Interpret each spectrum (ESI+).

dict(spectrum=1, precMz=732.5479, charge="1+", mz=[87.045, 87.081, 89.060, 97.007, 107.071, 131.071, 133.086, 149.118, 175.097, 177.113], relInt=[94, 31, 999, 58, 56, 34, 776, 150, 34, 211], annotation=["C4H7O2+", "", "C4H9O2+", "", "C4H11O3+", "", "C6H13O3+", "C7H17O3+", "", "C8H17O4+"])
Result: [M+NH4]+ of C36H74O13; a weak lead is CCCCCCCCCCCCOCCOCCOCCOCCOCCOCCOCCOCCOCCOCCOCCOCCO or something close to it. Eluted at 2.0 min. Collision energy 27.5.
Possible structures for C36H74O13 [M+NH4]+ (probability): CCCCCCCCCCCCOCCOCCOCCOCCOCCOCCOCCOCCOCCOCCOCCOCCO, p=50%; not listed, p=50%

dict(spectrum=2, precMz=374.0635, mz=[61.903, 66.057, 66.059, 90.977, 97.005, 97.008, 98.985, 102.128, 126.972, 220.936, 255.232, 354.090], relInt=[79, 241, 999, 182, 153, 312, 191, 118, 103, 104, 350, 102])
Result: Likely inorganic or metal-containing ion. A better scan would help confirm this. Eluted at 2.0 min. Collision energy 27.5.

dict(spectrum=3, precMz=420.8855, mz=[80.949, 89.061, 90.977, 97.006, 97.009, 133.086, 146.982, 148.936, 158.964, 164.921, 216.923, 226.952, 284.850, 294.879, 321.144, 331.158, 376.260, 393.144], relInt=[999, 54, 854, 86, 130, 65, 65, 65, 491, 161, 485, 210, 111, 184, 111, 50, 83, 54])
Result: Likely inorganic or metal-containing ion. Eluted at 2.0 min. Collision energy 27.5.

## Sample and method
Sample origin: Homo sapiens
Mass spectrometer: Thermo Q Exactive Orbitrap
Preparation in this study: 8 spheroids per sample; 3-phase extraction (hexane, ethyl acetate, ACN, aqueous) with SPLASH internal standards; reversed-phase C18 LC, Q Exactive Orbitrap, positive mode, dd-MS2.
Strain: TERT-hWA
Time: day 12
Method: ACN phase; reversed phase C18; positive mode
Extract: ACN phase
Material: Adipocyte spheroids
Treatment: adipogenic differentiation cocktail
Title: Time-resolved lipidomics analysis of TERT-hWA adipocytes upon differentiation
